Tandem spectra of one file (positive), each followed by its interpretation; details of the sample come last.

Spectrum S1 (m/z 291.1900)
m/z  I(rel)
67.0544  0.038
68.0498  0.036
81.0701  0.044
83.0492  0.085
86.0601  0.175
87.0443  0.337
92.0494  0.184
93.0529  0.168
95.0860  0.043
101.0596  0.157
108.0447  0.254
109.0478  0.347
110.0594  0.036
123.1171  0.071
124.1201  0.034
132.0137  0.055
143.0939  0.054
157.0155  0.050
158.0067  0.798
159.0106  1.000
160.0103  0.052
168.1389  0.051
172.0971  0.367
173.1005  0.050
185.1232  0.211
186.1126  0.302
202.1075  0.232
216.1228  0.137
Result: By mass alone: 123.1171 C9H15+, 92.0494 C6H6N+, 87.0443 C4H7O2+, 86.0601 C4H8NO+. RT 123 s.

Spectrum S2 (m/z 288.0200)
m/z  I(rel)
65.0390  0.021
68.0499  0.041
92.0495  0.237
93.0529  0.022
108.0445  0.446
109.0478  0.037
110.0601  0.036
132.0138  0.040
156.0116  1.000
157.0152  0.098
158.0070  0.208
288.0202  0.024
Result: [M+H]+ of C10H10ClN3O3S; best candidate, uncertain: Cc1onc(NS(=O)(=O)c2ccc(N)cc2)c1Cl. RT 124 s.
Structure candidates for C10H10ClN3O3S [M+H]+, most likely first: Cc1onc(NS(=O)(=O)c2ccc(N)cc2)c1Cl (0.67) | none of these (0.33)
Peak formulas, by exact mass: 68.0499 C4H6N+ | 92.0495 C6H6N+ | 108.0445 C6H6NO+ | 156.0116 C6H6NO2S+ | 288.0202 C10H11ClN3O3S+ (precursor)

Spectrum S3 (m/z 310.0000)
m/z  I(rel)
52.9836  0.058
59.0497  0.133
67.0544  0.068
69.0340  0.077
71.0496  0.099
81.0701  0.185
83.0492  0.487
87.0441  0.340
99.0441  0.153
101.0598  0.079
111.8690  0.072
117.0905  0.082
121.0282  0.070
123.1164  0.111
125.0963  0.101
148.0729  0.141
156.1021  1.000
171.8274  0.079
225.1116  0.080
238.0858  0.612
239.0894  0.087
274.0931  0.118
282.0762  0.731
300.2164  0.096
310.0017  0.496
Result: By mass alone: 87.0441 C4H7O2+, 81.0701 C6H9+, 71.0496 C4H7O+, 69.0340 C4H5O+, 67.0544 C5H7+, 59.0497 C3H7O+. RT 124 s.

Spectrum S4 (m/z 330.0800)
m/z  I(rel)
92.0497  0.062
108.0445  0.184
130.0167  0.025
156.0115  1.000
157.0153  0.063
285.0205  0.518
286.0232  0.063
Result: Formula candidates: C17H16NO4S+ (87% of fragment height). If right, neutral C17H15NO4S, [M+H]+. Assuming C17H16NO4S+: fragments: 285.0205 C15H9O4S+, 156.0115 C6H6NO2S+, 108.0445 C6H6NO+, 92.0497 C6H6N+. RT 125 s.

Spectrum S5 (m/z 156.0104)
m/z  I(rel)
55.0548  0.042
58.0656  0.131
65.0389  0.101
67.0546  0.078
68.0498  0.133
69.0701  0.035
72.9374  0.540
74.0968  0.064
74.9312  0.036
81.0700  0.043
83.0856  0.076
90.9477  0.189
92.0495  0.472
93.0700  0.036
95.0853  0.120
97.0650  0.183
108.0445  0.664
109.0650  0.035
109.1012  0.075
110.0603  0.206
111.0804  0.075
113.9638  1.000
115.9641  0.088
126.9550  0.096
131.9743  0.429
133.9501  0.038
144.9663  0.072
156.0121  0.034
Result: C6H6NO2S+; most likely C6H5NO2S as [M+H]+. No structure assigned. RT 125 s.
Peak formulas, by exact mass: 65.0389 C5H5+ (CHNO2S lost) | 68.0498 C4H6N+ (C2O2S lost) | 92.0495 C6H6N+ (O2S lost) | 108.0445 C6H6NO+ (OS lost) | 113.9638 C3NO2S+ (C3H6 lost) | 156.0121 C6H6NO2S+ (precursor)

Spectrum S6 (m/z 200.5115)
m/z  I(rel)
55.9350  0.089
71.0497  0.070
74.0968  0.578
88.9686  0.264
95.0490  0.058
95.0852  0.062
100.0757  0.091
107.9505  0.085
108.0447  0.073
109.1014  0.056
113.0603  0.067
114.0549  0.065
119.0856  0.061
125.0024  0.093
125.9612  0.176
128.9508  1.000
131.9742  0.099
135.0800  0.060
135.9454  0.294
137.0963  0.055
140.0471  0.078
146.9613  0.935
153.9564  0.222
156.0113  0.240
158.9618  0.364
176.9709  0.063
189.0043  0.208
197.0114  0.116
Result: Reads as inorganic or metal-containing ion. RT 125 s.

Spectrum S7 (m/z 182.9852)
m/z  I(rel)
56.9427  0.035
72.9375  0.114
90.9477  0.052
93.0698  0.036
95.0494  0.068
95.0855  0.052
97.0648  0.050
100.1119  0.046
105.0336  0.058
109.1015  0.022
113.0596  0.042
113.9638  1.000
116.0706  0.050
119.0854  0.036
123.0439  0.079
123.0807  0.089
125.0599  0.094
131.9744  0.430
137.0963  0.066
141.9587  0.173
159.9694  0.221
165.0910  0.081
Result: Probably not a sample metabolite as such: iron adduct ion, FeC5H7N2O2+. A better scan would help confirm this. RT 127 s.

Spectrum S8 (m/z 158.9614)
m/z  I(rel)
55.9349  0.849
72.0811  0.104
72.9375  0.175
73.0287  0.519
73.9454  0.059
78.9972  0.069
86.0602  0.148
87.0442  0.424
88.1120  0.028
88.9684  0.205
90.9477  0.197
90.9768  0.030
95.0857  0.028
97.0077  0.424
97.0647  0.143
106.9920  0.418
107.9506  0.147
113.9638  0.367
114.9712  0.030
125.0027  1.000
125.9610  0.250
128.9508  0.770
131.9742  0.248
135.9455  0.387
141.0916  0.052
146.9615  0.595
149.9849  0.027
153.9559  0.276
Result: Reads as inorganic or metal-containing ion. RT 127 s.

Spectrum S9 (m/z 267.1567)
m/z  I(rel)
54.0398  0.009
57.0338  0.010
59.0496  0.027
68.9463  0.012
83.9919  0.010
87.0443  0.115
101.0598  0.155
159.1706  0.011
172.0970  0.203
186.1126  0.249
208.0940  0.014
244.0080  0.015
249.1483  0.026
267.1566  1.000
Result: Tentative composition C13H24NaO4+. A better scan would help confirm this. RT 127 s.

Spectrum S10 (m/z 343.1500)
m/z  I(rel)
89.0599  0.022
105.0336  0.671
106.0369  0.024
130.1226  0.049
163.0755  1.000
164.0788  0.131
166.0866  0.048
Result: Formula candidates: C15H23N2O7+ (87% of fragment height). RT 128 s.

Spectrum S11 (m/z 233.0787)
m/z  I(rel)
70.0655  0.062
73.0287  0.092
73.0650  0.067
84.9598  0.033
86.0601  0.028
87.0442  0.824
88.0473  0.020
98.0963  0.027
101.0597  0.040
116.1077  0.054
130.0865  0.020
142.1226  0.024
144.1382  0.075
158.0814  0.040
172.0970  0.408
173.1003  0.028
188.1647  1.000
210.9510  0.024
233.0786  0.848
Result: Tentative composition C11H14NaO4+. RT 128 s.

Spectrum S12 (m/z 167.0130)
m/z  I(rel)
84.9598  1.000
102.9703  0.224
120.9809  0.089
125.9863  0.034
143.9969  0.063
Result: Probably not a sample metabolite as such: calcium adduct ion, CaC5H7N2O2+. RT 129 s.

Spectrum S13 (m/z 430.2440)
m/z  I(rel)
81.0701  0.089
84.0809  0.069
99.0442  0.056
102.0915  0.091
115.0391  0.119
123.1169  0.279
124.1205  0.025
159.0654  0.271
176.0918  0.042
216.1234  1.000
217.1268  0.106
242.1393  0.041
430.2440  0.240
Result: Likely COC(=O)CCC(=O)OCCN1C(C)(C)CC(OC(=O)CCC(=O)OC)CC1(C)C (C21H35NO8, [M+H]+). RT 130 s.
Structure candidates for C21H35NO8 [M+H]+, most likely first: COC(=O)CCC(=O)OCCN1C(C)(C)CC(OC(=O)CCC(=O)OC)CC1(C)C (0.78) | none of these (0.22)
Peak formulas, by exact mass: 81.0701 C6H9+ | 84.0809 C5H10N+ tetrahydropyridinium (piperidine type) | 99.0442 C5H7O2+ | 102.0915 C5H12NO+ | 115.0391 C5H7O3+ (*C(=O)CCC(=O)OC) | 123.1169 C9H15+ | 159.0654 C7H11O4+ (*CCOC(=O)CCC(=O)OC) | 176.0918 C7H14NO4+ | 216.1234 C10H18NO4+ | 242.1393 C12H20NO4+ | 430.2440 C21H36NO8+ (precursor)

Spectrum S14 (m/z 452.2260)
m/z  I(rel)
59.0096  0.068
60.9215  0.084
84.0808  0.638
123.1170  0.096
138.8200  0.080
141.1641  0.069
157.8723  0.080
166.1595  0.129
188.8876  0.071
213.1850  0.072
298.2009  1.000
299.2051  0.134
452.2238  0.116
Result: [M+Na]+ of C21H35NO8; best candidate, uncertain: COC(=O)CCC(=O)OCCN1C(C)(C)CC(OC(=O)CCC(=O)OC)CC1(C)C. RT 130 s.
Structure candidates for C21H35NO8 [M+Na]+, most likely first: COC(=O)CCC(=O)OCCN1C(C)(C)CC(OC(=O)CCC(=O)OC)CC1(C)C (0.50) | none of these (0.50)
Peak formulas, by exact mass: 84.0808 C5H10N+ | 123.1170 C9H15+ | 141.1641 C10H21+ | 166.1595 C11H20N+ | 213.1850 C13H25O2+ | 452.2238 C21H35NNaO8+ (precursor)

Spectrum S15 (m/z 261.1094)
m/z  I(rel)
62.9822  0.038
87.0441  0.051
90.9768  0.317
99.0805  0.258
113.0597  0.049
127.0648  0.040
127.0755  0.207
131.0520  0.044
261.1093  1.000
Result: C13H18NaO4+; most likely C13H18O4 as [M+Na]+. No structure assigned. Another ion of the same compound would help confirm this. RT 131 s.
Peak formulas, by exact mass: 87.0441 C4H7O2+ | 99.0805 C6H11O+ | 113.0597 C6H9O2+ | 127.0755 C7H11O2+ | 261.1093 C13H18NaO4+ (precursor)

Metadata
Acquired on: Q Exactive
Run type: blank
Method: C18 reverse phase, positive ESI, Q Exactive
Tags: SEED, untargeted metabolomics, fecal
